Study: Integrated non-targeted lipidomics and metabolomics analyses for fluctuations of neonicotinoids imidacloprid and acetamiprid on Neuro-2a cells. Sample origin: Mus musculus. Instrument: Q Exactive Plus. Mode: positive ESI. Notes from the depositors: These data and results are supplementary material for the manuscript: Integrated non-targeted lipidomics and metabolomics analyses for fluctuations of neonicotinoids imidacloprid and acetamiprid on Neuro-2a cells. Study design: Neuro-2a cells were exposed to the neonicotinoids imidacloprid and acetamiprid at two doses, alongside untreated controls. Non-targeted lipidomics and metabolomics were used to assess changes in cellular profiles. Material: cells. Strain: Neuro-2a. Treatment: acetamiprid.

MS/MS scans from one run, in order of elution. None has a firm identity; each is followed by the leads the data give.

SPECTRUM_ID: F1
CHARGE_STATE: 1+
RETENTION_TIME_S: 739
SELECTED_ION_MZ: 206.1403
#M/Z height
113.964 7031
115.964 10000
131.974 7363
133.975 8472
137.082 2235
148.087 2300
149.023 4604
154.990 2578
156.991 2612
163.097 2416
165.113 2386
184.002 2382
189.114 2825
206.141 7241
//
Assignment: Ion formula probably C10H16N5+. The call may need more than this one scan.

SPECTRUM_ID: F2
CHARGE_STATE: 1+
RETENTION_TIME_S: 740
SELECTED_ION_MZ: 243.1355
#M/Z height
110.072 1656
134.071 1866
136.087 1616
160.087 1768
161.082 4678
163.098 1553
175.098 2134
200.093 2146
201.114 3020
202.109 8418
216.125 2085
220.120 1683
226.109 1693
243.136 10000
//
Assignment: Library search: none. Tentative formulas, best first: C12H15N6+ (91% of fragment height). If C12H15N6+: main product ions: 226.109 C12H12N5+, 216.125 C11H14N5+, 202.109 C10H12N5+, 201.114 C11H13N4+, 200.093 C10H10N5+, 175.098 C9H11N4+, 163.098 C8H11N4+, 161.082 C8H9N4+, 160.087 C9H10N3+, 136.087 C7H10N3+, 134.071 C7H8N3+, 110.072 C5H8N3+. Mass differences fit NH3 to 226.109, HCN to 216.125.

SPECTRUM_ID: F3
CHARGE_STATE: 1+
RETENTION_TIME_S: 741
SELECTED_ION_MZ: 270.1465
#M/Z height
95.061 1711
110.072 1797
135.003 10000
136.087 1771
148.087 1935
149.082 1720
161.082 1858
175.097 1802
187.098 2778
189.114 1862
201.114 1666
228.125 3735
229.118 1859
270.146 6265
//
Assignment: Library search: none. No confident formula. Low-mass fragments fit 149.082 C7H9N4+, 136.087 C7H10N3+, 110.072 C5H8N3+, 95.061 C5H7N2+.

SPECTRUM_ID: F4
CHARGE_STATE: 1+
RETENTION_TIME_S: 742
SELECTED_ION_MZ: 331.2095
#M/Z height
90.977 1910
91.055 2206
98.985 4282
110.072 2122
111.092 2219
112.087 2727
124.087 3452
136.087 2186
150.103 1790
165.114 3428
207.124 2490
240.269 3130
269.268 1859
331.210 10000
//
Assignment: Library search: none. No confident formula. Low-mass fragments fit 150.103 C8H12N3+, 136.087 C7H10N3+, 124.087 C6H10N3+, 112.087 C5H10N3+, 111.092 C6H11N2+, 110.072 C5H8N3+, 91.055 C7H7+.

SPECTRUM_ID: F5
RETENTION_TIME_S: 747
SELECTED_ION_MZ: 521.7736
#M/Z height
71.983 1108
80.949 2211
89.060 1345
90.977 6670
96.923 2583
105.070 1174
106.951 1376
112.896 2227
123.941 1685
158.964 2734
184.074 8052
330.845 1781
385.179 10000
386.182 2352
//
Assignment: Reads as inorganic or metal-containing ion. This scan alone may not settle the call. Estimated probability 0.78.

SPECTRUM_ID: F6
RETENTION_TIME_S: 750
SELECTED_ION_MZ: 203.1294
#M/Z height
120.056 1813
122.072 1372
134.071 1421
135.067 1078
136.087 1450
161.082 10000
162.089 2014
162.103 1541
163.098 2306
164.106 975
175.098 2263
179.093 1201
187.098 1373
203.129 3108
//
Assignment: Ion formula probably C11H15N4+. The call may need more than this one scan. Estimated probability 0.81.
Fragment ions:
  120.056 C6H6N3+ (C5H9N lost)
  122.072 C6H8N3+ (C5H7N lost)
  134.071 C7H8N3+ (C4H7N lost)
  135.067 C6H7N4+ (C5H8 lost)
  136.087 C7H10N3+ (C4H5N lost)
  161.082 C8H9N4+ (C3H6 lost)
  162.103 C9H12N3+ (C2H3N lost)
  163.098 C8H11N4+ (C3H4 lost)
  175.098 C9H11N4+ (C2H4 lost)
  187.098 C10H11N4+ (CH4 lost)
  203.129 C11H15N4+ precursor

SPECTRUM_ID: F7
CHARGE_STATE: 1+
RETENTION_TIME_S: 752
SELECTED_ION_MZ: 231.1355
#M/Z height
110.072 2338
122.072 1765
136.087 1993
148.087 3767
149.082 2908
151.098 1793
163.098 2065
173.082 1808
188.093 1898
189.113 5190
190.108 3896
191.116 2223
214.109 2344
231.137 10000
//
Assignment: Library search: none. No confident formula. Mass differences fit NH3 to 214.109. Low-mass fragments fit 151.098 C7H11N4+, 148.087 C8H10N3+, 136.087 C7H10N3+, 122.072 C6H8N3+, 110.072 C5H8N3+.

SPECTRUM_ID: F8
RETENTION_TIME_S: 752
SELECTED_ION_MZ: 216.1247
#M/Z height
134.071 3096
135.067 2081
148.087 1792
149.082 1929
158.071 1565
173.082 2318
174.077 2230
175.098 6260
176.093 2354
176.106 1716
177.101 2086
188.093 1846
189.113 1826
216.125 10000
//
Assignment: Ion formula probably C11H14N5+. The call may need more than this one scan. Estimated probability 0.80.
Fragment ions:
  134.071 C7H8N3+ (C4H6N2 lost)
  135.067 C6H7N4+ (C5H7N lost)
  148.087 C8H10N3+ (C3H4N2 lost)
  149.082 C7H9N4+ (C4H5N lost)
  158.071 C9H8N3+ (C2H6N2 lost)
  173.082 C9H9N4+ (C2H5N lost)
  174.077 C8H8N5+ (C3H6 lost)
  175.098 C9H11N4+ (C2H3N lost)
  176.093 C8H10N5+ (C3H4 lost)
  176.106 C9H12N4+•
  188.093 C9H10N5+ (C2H4 lost)
  189.113 C10H13N4+ (HCN lost)
  216.125 C11H14N5+ precursor

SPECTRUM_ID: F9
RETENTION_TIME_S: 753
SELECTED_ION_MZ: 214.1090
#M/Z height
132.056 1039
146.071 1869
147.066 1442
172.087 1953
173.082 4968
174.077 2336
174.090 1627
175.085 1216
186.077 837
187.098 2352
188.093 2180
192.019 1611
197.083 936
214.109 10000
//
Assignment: Ion formula probably C11H12N5+. The call may need more than this one scan. Estimated probability 0.83.
Fragment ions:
  132.056 C7H6N3+ (C4H6N2 lost)
  146.071 C8H8N3+ (C3H4N2 lost)
  147.066 C7H7N4+ (C4H5N lost)
  172.087 C10H10N3+ (CH2N2 lost)
  173.082 C9H9N4+ (C2H3N lost)
  174.077 C8H8N5+ (C3H4 lost)
  174.090 C9H10N4+•
  175.085 C8H9N5+•
  186.077 C9H8N5+ (C2H4 lost)
  187.098 C10H11N4+ (HCN lost)
  188.093 C9H10N5+ (C2H2 lost)
  197.083 C11H9N4+ (NH3 lost)
  214.109 C11H12N5+ precursor

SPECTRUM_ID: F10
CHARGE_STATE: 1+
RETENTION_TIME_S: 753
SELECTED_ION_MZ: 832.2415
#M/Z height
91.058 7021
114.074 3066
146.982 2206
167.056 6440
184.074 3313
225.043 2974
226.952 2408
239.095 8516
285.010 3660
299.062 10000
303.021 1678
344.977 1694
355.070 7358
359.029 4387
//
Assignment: Reads as siloxane background ion. Estimated probability 0.95.

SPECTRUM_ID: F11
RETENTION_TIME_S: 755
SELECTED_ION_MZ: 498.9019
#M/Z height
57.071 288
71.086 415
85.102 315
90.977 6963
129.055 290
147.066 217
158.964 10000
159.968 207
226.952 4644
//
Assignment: Probably not a sample metabolite as such: salt cluster ion, C7H3O10F6Na6+. Estimated probability 0.96.

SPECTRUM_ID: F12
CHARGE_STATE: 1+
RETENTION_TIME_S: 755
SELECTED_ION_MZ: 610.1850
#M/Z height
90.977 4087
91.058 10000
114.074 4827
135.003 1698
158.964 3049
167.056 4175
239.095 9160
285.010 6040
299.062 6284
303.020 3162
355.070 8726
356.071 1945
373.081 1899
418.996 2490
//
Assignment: Reads as siloxane background ion. Estimated probability 0.95.

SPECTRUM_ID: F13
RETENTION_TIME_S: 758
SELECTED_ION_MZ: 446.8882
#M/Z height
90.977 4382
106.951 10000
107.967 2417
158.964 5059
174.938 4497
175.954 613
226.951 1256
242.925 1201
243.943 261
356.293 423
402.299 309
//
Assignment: Reads as inorganic or metal-containing ion. Estimated probability 0.80.

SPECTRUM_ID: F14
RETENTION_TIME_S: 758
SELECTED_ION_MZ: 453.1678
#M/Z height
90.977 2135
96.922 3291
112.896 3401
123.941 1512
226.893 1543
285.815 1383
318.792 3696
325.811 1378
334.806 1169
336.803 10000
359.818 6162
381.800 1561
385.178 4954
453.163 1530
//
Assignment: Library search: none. No confident formula.

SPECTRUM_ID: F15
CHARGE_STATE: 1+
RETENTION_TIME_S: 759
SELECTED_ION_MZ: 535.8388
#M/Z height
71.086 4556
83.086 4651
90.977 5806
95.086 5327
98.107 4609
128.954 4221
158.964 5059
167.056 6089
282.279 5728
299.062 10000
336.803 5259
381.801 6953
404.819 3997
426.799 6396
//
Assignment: Reads as inorganic or metal-containing ion. Estimated probability 0.80.
